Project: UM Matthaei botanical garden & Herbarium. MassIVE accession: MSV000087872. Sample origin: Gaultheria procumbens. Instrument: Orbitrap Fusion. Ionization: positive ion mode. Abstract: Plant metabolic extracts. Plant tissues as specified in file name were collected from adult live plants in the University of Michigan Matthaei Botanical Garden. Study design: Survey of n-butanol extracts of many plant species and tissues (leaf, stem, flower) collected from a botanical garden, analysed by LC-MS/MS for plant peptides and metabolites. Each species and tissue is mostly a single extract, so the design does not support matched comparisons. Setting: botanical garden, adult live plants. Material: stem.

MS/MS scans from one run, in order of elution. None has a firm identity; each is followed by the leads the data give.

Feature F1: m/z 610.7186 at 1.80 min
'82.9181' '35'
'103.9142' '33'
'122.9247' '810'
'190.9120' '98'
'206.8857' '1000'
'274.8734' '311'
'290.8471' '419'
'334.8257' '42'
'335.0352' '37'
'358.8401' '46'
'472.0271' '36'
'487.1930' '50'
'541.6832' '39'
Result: Likely inorganic or metal-containing ion.

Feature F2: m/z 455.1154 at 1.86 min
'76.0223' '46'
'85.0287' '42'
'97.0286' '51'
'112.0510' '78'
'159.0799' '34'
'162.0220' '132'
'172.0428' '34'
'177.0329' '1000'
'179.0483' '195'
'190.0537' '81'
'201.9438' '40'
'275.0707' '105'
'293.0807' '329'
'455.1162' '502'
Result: [M+Na]+ of C18H24O12; a weak lead is Asperulosidic acid, CC(=O)OCC1=CC(O)C2C(C(=O)O)=COC(OC3OC(CO)C(O)C(O)C3O)C12 or something close to it. Class: Prenol lipids. A better scan would help confirm this.
Annotated peaks: 455.1162 C18H24NaO12+ (precursor) | 179.0483 C13H7O+ | 97.0286 C5H5O2+ | 85.0287 C4H5O2+
Candidates for C18H24O12 [M+Na]+, with the chance of each: Asperulosidic acid, CC(=O)OCC1=CC(O)C2C(C(=O)O)=COC(OC3OC(CO)C(O)C(O)C3O)C12 (0.15) | 6-O-Acetylscandoside, CC(=O)OC1C=C(CO)C2C(OC3OC(CO)C(O)C(O)C3O)OC=C(C(=O)O)C12 (0.09) | CC(=O)OCC1=CC(O)C2C(C(=O)O)=COC(OC3C(CO)OC(O)C(O)C3O)C12 (0.05) | something else (0.71)

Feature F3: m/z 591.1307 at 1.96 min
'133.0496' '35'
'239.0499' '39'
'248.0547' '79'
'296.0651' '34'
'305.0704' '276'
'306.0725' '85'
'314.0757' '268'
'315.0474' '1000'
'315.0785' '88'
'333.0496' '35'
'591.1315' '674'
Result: Candidate ion formulas, none certain: C22H27N2O17+, score 0.32. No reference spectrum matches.

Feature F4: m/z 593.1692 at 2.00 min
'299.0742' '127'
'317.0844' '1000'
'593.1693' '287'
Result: Ion formula probably C22H34NaO17+.
Annotated peaks: 593.1693 C22H34NaO17+ (precursor) | 317.0844 C11H18NaO9+ | 299.0742 C11H16NaO8+

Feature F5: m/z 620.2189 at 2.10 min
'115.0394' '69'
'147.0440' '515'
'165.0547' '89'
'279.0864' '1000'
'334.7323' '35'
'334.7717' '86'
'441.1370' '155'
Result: Ion C26H38NO16+, likely [M+NH4]+ of C26H34O16; structure open.
Annotated peaks: 441.1370 C20H25O11+ | 279.0864 C14H15O6+ | 165.0547 C9H9O3+ | 147.0440 C9H7O2+ | 115.0394 C5H7O3+

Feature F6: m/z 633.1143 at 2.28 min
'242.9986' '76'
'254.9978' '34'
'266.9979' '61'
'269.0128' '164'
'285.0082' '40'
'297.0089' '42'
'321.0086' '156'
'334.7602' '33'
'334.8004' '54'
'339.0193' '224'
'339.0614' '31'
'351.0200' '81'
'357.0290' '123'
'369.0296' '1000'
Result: Candidate ion formulas, none certain: C21H29O22+, score 0.84. If right, neutral C21H28O22, [M+H]+. Under C21H29O22+: fragment formulas: 369.0296 C11H13O14+, 357.0290 C10H13O14+, 351.0200 C11H11O13+, 339.0193 C10H11O13+, 321.0086 C10H9O12+, 297.0089 C8H9O12+, 285.0082 C7H9O12+, 269.0128 C7H9O11+, 266.9979 C7H7O11+, 242.9986 C5H7O11+. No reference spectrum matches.

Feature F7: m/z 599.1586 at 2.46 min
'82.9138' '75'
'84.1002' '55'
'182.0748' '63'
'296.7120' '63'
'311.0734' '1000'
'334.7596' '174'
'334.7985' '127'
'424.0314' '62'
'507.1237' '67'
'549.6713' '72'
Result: Ion formula probably C24H32NaO16+.
Annotated peaks: 311.0734 C12H16NaO8+

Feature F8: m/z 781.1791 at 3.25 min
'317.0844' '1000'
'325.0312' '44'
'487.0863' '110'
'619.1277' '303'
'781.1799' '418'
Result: [M+Na]+ of C32H38O21; a weak lead is O=c1c(OC2OC(CO)C(O)C(O)C2OC2OCC(O)C(O)C2O)c(-c2ccc(O)c(O)c2)oc2cc(OC3OC(CO)C(O)C(O)C3O)cc(O)c12 or something close to it.
Annotated peaks: 781.1799 C32H38NaO21+ (precursor) | 619.1277 C26H28NaO16+ | 325.0312 C15H10NaO7+ | 317.0844 C11H18NaO9+
Candidates for C32H38O21 [M+Na]+, with the chance of each: O=c1c(OC2OC(CO)C(O)C(O)C2OC2OCC(O)C(O)C2O)c(-c2ccc(O)c(O)c2)oc2cc(OC3OC(CO)C(O)C(O)C3O)cc(O)c12 (0.09) | Peltatoside 7-O-beta-glucopyranoside, O=c1c(OC2OC(COC3OCC(O)C(O)C3O)C(O)C(O)C2O)c(-c2ccc(O)c(O)c2)oc2cc(OC3OC(CO)C(O)C(O)C3O)cc(O)c12 (0.03) | something else (0.88)

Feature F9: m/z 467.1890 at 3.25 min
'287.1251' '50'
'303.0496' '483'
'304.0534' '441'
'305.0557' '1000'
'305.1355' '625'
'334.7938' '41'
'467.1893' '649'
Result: Ion formula C21H32NaO10+; adduct and structure open. A better scan would help confirm this.

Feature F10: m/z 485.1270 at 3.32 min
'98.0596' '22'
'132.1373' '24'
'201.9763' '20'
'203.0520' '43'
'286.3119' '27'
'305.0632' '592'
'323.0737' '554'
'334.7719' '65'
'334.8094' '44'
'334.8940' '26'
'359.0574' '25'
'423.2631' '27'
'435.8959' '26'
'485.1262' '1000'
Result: [M+Na]+ of C19H26O13; probably O=C(OCC1OC(OC2(CO)OC(CO)C(O)C2O)C(O)C(O)C1O)c1ccc(O)cc1 or a near isomer.
Annotated peaks: 485.1262 C19H26NaO13+ (precursor) | 359.0574 C12H16NaO11+ | 323.0737 C13H16NaO8+ | 305.0632 C13H14NaO7+ | 203.0520 C6H12NaO6+
Candidates for C19H26O13 [M+Na]+, with the chance of each: O=C(OC1C(OC2(CO)OC(CO)C(O)C2O)OC(CO)C(O)C1O)c1ccc(O)cc1 (0.04) | O=C(OC1C(CO)OC(CO)(OC2OC(CO)C(O)C(O)C2O)C1O)c1ccc(O)cc1 (0.04) | O=C(OCC1OC(OC2(CO)OC(CO)C(O)C2O)C(O)C(O)C1O)c1ccc(O)cc1 (0.04) | something else (0.88)

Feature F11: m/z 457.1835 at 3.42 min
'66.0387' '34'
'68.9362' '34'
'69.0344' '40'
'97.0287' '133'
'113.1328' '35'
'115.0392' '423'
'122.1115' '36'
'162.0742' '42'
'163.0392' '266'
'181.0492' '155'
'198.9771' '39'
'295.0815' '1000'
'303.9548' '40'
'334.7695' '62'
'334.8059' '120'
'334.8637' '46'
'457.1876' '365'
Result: Small ions: 115.0392 C5H7O3+, 97.0287 C5H5O2+. Candidate ion formulas, none certain: C23H30NaO8+, score 0.44; C25H29O8+, score 0.16. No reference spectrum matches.

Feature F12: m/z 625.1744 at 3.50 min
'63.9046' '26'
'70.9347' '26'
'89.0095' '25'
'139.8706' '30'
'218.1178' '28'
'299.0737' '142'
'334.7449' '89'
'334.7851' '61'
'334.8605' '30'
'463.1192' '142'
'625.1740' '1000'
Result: Ion formula probably C26H34NaO16+.

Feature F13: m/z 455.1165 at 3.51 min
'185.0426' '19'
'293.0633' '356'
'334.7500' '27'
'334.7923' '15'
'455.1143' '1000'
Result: [M+Na]+ of C18H24O12; a weak lead is Griselinoside, COC(=O)C1=COC(OC2OC(CO)C(O)C(O)C2O)C2C(C(=O)OC)CC(=O)C12 or something close to it.
Annotated peaks: 455.1143 C18H24NaO12+ (precursor) | 293.0633 C12H14NaO7+ | 185.0426 C6H10NaO5+
Candidates for C18H24O12 [M+Na]+, with the chance of each: Griselinoside, COC(=O)C1=COC(OC2OC(CO)C(O)C(O)C2O)C2C(C(=O)OC)CC(=O)C12 (0.55) | COC(=O)C1=COC(OC2OC(CO)C(O)C(O)C2O)C2CCC(=O)C12C(=O)OC (0.12) | something else (0.33)

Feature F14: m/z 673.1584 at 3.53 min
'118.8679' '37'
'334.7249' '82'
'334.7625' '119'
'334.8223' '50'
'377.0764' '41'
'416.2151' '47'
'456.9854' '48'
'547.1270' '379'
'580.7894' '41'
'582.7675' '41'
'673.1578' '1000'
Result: Ion formula probably C28H33O19+. A better scan would help confirm this.

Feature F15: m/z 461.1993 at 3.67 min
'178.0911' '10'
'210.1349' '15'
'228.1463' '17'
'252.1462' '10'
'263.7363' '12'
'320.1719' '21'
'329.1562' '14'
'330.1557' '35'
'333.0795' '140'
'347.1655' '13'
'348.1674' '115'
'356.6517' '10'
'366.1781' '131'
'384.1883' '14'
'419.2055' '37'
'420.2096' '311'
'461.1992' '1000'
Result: Ion formula probably C19H34NaO11+. A better scan would help confirm this.

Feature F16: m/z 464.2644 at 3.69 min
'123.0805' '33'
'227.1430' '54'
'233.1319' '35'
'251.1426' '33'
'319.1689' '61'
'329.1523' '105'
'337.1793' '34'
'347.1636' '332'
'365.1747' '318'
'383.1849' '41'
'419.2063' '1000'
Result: Mass differences fit C2H7N to 419.2063. Candidate ion formulas, none certain: C25H38NO7+, score 0.83. Under C25H38NO7+: peaks explained: 419.2063 C23H31O7+, 383.1849 C23H27O5+, 365.1747 C23H25O4+, 347.1636 C23H23O3+, 319.1689 C22H23O2+, 227.1430 C16H19O+. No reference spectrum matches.

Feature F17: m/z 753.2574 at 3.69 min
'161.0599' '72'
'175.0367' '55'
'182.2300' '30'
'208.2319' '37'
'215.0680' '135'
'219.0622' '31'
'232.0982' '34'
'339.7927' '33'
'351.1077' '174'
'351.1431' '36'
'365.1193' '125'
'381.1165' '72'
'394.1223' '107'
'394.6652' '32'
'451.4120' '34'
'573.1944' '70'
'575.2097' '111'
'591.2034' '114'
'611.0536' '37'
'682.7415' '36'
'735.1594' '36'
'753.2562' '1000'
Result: Ion formula probably C33H46NaO18+. A better scan would help confirm this.
Annotated peaks: 753.2562 C33H46NaO18+ (precursor) | 591.2034 C27H36NaO13+ | 573.1944 C27H34NaO12+ | 394.1223 C17H23NaO9+• | 365.1193 C16H22NaO8+ | 351.1077 C17H19O8+ | 219.0622 C10H12NaO4+ | 215.0680 C11H12NaO3+ | 175.0367 C8H8NaO3+ | 161.0599 C10H9O2+

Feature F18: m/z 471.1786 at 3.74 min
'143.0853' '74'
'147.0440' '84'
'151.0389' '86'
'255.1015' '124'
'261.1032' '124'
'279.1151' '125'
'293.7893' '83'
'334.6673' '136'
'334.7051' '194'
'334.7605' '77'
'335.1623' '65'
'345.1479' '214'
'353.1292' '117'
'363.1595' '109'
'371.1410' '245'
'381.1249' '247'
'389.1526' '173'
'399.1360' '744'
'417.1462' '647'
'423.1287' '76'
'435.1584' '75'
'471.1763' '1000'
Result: Mass differences fit 2 H2O to 435.1584, 3 H2O to 417.1462. Small ions: 143.0853 C11H11+. Candidate ion formulas, none certain: C22H32O9P+, score 0.37. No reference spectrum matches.

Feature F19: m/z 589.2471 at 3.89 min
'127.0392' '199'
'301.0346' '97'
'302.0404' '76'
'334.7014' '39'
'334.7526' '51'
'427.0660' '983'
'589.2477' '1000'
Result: Ion formula probably C25H42NaO14+. This ion alone may not settle the call.

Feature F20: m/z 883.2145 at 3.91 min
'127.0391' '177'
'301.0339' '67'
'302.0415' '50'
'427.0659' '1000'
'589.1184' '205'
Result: Ion formula probably C38H43O24+. Class: Flavonoids.
Annotated peaks: 589.1184 C27H25O15+ | 427.0659 C21H15O10+ | 301.0339 C15H9O7+ | 127.0391 C6H7O3+

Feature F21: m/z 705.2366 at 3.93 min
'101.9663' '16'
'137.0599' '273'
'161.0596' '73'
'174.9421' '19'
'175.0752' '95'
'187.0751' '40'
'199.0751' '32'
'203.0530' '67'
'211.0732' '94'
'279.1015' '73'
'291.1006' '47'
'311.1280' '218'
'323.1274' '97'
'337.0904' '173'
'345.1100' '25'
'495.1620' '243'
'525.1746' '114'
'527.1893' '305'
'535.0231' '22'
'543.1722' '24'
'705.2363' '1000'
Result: [M+Na]+ of C32H42O16; a weak lead is COc1cc(C2Oc3c(OC)cc(C=CCOC4OC(CO)C(O)C(O)C4O)cc3C2CO)ccc1OC1OC(CO)C(O)C(O)C1O or something close to it.
Annotated peaks: 705.2363 C32H42NaO16+ (precursor) | 543.1722 C24H31O14+ | 525.1746 C26H30NaO10+ | 495.1620 C25H28NaO9+ | 345.1100 C20H18NaO4+ | 323.1274 C20H19O4+ | 311.1280 C19H19O4+ | 279.1015 C18H15O3+ | 211.0732 C12H12NaO2+ | 203.0530 C6H12NaO6+ | 199.0751 C13H11O2+ | 187.0751 C12H11O2+ | 175.0752 C11H11O2+ | 161.0596 C10H9O2+ | 137.0599 C8H9O2+
Candidates for C32H42O16 [M+Na]+, with the chance of each: COc1cc(C2Oc3c(OC)cc(C=CCOC4OC(CO)C(O)C(O)C4O)cc3C2CO)ccc1OC1OC(CO)C(O)C(O)C1O (0.18) | COc1ccc(C2Oc3c(OC)cc(C=CCOC4OC(CO)C(O)C(O)C4O)cc3C2CO)cc1OC1OC(CO)C(O)C(O)C1O (0.05) | COc1cc(C2Oc3c(OC)cc(C=CCOC4OC(CO)C(O)C(O)C4O)cc3C2COC2OC(CO)C(O)C(O)C2O)ccc1O (in silico) (0.03) | something else (0.74)

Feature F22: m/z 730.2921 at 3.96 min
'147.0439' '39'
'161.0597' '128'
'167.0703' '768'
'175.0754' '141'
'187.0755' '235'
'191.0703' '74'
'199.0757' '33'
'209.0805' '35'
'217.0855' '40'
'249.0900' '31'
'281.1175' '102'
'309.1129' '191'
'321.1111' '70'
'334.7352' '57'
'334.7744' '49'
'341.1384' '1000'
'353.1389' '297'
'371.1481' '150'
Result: [M+NH4]+ of C33H44O17; a weak lead is COc1cc(C2Oc3c(OC)cc(C=CCOC4OC(CO)C(O)C(O)C4O)cc3C2CO)cc(OC)c1OC1OC(CO)C(O)C(O)C1O or something close to it.
Annotated peaks: 371.1481 C21H23O6+ | 353.1389 C21H21O5+ | 341.1384 C20H21O5+ | 321.1111 C20H17O4+ | 309.1129 C19H17O4+ | 281.1175 C18H17O3+ | 217.0855 C13H13O3+ | 191.0703 C11H11O3+ | 187.0755 C12H11O2+ | 175.0754 C11H11O2+ | 167.0703 C9H11O3+ | 161.0597 C10H9O2+
Candidates for C33H44O17 [M+NH4]+, with the chance of each: COc1cc(C2Oc3c(OC)cc(C=CCOC4OC(CO)C(O)C(O)C4O)cc3C2CO)cc(OC)c1OC1OC(CO)C(O)C(O)C1O (0.24) | something else (0.76)
